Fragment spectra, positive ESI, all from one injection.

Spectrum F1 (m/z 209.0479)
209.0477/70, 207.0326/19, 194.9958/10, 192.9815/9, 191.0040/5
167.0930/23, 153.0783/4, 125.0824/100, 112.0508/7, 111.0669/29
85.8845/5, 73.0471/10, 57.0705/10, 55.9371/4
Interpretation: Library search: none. Formula: undetermined. By mass alone: 111.0669 C4H7N4+. It comes off at 911 s.

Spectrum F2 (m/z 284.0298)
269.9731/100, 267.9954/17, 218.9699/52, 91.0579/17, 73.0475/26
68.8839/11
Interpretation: Reads as inorganic or metal-containing ion. A better scan would help confirm this. It comes off at 912 s.

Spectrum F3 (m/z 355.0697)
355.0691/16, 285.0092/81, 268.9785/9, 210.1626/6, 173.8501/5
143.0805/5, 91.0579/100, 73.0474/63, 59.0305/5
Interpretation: Reads as siloxane background ion. It comes off at 912 s.

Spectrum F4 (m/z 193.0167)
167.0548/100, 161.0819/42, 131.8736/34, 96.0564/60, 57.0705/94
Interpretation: Reads as magnesium adduct ion (MgC8H9O2S+). A better scan would help confirm this. It comes off at 912 s.

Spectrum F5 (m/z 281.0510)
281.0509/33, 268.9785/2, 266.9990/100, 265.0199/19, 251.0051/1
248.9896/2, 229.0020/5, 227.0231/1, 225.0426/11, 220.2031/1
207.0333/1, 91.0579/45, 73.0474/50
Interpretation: Reads as siloxane background ion. It comes off at 914 s.

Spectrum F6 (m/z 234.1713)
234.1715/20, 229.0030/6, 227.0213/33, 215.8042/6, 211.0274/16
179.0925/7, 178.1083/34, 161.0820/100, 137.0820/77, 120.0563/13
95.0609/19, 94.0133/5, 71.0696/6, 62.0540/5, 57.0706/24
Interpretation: Ion C12H20N5+, likely [M+H]+ of C12H19N5; structure open. It comes off at 915 s.
Peak formulas, by exact mass: m/z 57.0706 C4H9+; m/z 95.0609 C5H7N2+; m/z 120.0563 C6H6N3+; m/z 137.0820 C6H9N4+; m/z 161.0820 C8H9N4+; m/z 178.1083 C8H12N5+; m/z 234.1715 precursor

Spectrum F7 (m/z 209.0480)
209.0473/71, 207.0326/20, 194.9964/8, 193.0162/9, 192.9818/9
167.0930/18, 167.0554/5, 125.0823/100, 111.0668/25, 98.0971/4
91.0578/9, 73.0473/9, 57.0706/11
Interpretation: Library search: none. Formula: undetermined. By mass alone: 111.0668 C4H7N4+. It comes off at 916 s.

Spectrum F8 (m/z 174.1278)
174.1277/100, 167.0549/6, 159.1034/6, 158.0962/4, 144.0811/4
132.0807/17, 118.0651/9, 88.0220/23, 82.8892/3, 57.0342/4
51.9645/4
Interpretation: Ion formula C12H16N+; adduct and structure open. A better scan would help confirm this. It comes off at 917 s.

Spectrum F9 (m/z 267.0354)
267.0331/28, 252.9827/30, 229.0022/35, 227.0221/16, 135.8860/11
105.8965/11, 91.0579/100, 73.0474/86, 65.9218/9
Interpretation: Reads as iron adduct ion (FeC8H19O4S+). A better scan would help confirm this. It comes off at 917 s.

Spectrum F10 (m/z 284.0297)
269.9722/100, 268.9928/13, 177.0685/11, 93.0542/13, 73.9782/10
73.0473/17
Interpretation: Reads as inorganic or metal-containing ion. A better scan would help confirm this. It comes off at 917 s.

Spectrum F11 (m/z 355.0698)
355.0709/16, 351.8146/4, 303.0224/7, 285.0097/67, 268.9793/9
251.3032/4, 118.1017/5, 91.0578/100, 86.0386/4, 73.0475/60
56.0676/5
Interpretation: Reads as siloxane background ion. It comes off at 918 s.

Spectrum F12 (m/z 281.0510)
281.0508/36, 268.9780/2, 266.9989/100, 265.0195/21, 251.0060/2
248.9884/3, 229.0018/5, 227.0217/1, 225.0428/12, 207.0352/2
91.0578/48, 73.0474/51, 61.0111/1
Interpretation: Reads as siloxane background ion. It comes off at 919 s.

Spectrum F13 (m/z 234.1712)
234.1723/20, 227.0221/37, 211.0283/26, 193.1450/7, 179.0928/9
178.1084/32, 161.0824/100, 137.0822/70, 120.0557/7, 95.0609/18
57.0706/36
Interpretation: Ion C12H20N5+, likely [M+H]+ of C12H19N5; structure open. It comes off at 920 s.
Peak formulas, by exact mass: m/z 57.0706 C4H9+; m/z 95.0609 C5H7N2+; m/z 120.0557 C6H6N3+; m/z 137.0822 C6H9N4+; m/z 161.0824 C8H9N4+; m/z 178.1084 C8H12N5+; m/z 193.1450 C10H17N4+; m/z 234.1723 precursor

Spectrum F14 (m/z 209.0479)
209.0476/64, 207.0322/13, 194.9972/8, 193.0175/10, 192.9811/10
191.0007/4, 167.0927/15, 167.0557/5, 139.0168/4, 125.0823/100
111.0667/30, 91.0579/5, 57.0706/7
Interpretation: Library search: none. Formula: undetermined. By mass alone: 111.0667 C4H7N4+. It comes off at 921 s.

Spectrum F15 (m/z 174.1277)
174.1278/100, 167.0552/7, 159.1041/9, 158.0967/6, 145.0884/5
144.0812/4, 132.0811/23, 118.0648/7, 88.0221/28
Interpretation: Likely 2,2,4-Trimethyl-1,2-dihydroquinoline, CC1=CC(C)(C)Nc2ccccc21 (C12H15N, [M+H]+). It comes off at 922 s.
Structure candidates for C12H15N [M+H]+, most likely first: 2,2,4-Trimethyl-1,2-dihydroquinoline, CC1=CC(C)(C)Nc2ccccc21 0.71; something else 0.29
Peak formulas, by exact mass: m/z 118.0648 C8H8N+; m/z 132.0811 C9H10N+; m/z 144.0812 C10H10N+; m/z 145.0884 C10H11N+•; m/z 158.0967 C11H12N+; m/z 159.1041 C11H13N+•; m/z 174.1278 precursor

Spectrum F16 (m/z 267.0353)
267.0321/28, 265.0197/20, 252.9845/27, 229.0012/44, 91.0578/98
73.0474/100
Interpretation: Reads as iron adduct ion (FeC8H19O4S+). A better scan would help confirm this. It comes off at 923 s.

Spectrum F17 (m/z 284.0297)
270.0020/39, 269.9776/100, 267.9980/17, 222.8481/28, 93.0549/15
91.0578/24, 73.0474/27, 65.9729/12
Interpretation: Reads as inorganic or metal-containing ion. A better scan would help confirm this. It comes off at 923 s.

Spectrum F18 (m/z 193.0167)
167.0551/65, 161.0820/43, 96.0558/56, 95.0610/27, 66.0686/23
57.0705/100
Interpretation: Reads as siloxane background ion. A better scan would help confirm this. It comes off at 923 s.

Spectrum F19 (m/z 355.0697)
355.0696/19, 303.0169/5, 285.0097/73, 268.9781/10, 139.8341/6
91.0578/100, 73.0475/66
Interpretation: Reads as siloxane background ion. It comes off at 924 s.

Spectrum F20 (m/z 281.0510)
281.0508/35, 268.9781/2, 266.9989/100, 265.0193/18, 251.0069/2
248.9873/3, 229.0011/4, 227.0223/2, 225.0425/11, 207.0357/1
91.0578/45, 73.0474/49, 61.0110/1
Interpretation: Reads as siloxane background ion. It comes off at 924 s.

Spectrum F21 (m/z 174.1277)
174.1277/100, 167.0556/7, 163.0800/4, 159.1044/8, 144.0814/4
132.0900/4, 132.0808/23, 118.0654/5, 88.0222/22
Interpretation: [M+H]+ of C12H15N; best candidate, uncertain: 2,2,4-Trimethyl-1,2-dihydroquinoline, CC1=CC(C)(C)Nc2ccccc21. It comes off at 928 s.
Structure candidates for C12H15N [M+H]+, most likely first: 2,2,4-Trimethyl-1,2-dihydroquinoline, CC1=CC(C)(C)Nc2ccccc21 0.69; something else 0.31
Peak formulas, by exact mass: m/z 118.0654 C8H8N+; m/z 132.0808 C9H10N+; m/z 144.0814 C10H10N+; m/z 159.1044 C11H13N+•; m/z 174.1277 precursor

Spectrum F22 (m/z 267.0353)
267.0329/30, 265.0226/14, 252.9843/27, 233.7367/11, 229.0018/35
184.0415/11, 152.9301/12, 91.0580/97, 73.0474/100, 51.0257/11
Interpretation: Reads as iron adduct ion (FeC8H19O4S+). A better scan would help confirm this. It comes off at 928 s.

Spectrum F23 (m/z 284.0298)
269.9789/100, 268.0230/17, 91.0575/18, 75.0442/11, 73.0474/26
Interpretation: Reads as inorganic or metal-containing ion. A better scan would help confirm this. It comes off at 928 s.

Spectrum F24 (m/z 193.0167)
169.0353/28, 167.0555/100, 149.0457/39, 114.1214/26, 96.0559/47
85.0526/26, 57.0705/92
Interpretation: Reads as siloxane background ion. A better scan would help confirm this. It comes off at 929 s.

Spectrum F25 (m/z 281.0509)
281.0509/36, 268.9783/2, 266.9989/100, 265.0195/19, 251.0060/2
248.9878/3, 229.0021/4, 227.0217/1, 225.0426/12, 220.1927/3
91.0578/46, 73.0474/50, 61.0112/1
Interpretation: Reads as siloxane background ion. It comes off at 930 s.

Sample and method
Source given for the study: environmental samples
Mass spectrometer: Q Exactive
Study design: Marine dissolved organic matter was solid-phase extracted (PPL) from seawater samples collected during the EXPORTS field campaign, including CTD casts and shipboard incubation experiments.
Setting: CTD cast seawater
Method: LC-MS/MS positive mode, Q Exactive
Material: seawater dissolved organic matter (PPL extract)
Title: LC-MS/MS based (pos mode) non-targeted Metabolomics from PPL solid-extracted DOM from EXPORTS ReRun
